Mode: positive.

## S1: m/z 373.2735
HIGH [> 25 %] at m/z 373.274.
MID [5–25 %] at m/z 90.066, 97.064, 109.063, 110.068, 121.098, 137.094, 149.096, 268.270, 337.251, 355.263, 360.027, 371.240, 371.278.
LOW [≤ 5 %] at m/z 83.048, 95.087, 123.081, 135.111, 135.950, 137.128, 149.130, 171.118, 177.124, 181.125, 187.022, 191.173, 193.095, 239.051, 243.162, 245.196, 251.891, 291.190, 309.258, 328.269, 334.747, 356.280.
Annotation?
Ion formula C24H37O3+; adduct and structure open. Observed at 360 s.

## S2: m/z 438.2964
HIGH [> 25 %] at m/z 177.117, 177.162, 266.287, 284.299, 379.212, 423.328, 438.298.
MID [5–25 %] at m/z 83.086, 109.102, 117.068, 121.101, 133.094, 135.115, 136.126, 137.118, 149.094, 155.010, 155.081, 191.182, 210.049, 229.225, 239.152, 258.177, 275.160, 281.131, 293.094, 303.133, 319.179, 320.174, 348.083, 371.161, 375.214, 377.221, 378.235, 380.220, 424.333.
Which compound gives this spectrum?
Ion formula C21H45NO6P+; adduct and structure open. A better scan would help confirm this. Observed at 360 s.

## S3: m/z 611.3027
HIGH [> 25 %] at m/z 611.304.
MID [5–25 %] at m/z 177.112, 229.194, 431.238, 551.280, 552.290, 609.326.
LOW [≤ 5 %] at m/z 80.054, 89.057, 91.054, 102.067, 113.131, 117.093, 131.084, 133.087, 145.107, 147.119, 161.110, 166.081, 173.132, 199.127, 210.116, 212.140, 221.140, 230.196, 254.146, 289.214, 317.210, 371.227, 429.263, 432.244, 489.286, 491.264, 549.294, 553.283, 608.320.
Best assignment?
Best ion formula, uncertain: C29H48NaO12+. A better scan would help confirm this. Confidence 0.80. Observed at 361 s.
Fragment ions: 611.304 C29H48NaO12+ precursor | 551.280 C27H44NaO10+ (loss of C2H4O2) | 491.264 C27H39O8+ | 489.286 C28H41O7+ | 431.238 C23H36NaO6+ | 429.263 C26H37O5+ | 371.227 C16H35O9+ | 317.210 C20H29O3+ | 229.194 C17H25+ | 173.132 C13H17+ | 131.084 C10H11+ | 91.054 C7H7+

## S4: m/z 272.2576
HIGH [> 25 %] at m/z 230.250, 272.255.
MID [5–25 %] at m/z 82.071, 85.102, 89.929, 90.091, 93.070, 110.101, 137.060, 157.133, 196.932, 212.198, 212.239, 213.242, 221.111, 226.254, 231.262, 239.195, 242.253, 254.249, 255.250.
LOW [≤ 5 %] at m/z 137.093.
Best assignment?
Fragments with one fitting formula: 90.091 C4H12NO+. No confident formula. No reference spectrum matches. Observed at 362 s.

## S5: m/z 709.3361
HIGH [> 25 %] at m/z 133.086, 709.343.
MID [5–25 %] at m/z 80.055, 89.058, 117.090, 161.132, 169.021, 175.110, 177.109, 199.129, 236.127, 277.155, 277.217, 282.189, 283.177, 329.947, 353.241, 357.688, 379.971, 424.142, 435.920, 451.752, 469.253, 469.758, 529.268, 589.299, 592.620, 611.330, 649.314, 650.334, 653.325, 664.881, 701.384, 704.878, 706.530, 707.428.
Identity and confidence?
Best ion formula, uncertain: C34H54NaO14+. A better scan would help confirm this. Observed at 363 s.

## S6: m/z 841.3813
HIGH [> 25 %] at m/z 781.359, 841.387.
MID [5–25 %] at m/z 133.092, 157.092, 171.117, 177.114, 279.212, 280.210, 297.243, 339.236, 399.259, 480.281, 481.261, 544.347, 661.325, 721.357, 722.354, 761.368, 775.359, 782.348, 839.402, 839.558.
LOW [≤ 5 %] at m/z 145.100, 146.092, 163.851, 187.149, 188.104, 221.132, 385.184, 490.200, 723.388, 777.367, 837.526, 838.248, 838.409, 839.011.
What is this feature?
Best ion formula, uncertain: C39H62NaO18+. Another ion of the same compound would help confirm this. Observed at 364 s.

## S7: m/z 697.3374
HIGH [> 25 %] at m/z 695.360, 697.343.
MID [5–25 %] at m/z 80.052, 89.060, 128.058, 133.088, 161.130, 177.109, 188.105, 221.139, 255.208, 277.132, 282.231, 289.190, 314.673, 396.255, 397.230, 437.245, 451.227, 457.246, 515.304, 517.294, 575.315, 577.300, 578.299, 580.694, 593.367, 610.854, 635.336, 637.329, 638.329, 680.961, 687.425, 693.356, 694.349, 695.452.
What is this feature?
Best ion formula, uncertain: C33H54NaO14+. A better scan would help confirm this. Observed at 364 s.

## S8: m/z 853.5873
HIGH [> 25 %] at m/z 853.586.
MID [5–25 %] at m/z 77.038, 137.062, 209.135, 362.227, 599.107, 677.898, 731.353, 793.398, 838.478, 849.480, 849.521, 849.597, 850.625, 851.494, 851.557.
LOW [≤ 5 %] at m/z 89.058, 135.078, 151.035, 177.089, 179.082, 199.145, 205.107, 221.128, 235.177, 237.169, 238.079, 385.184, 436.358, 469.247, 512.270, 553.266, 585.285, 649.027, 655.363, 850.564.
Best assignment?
Best ion formula, uncertain: C42H86NaO15+. Another ion of the same compound would help confirm this. Observed at 366 s.

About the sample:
Organism: Homo sapiens
MS platform: maXis impact HD
Study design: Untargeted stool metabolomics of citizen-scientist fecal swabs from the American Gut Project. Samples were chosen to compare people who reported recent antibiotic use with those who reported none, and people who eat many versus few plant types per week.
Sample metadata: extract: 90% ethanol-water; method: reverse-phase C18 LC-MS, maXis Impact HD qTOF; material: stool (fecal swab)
Study: American Gut Phase 1 - Metabolomics
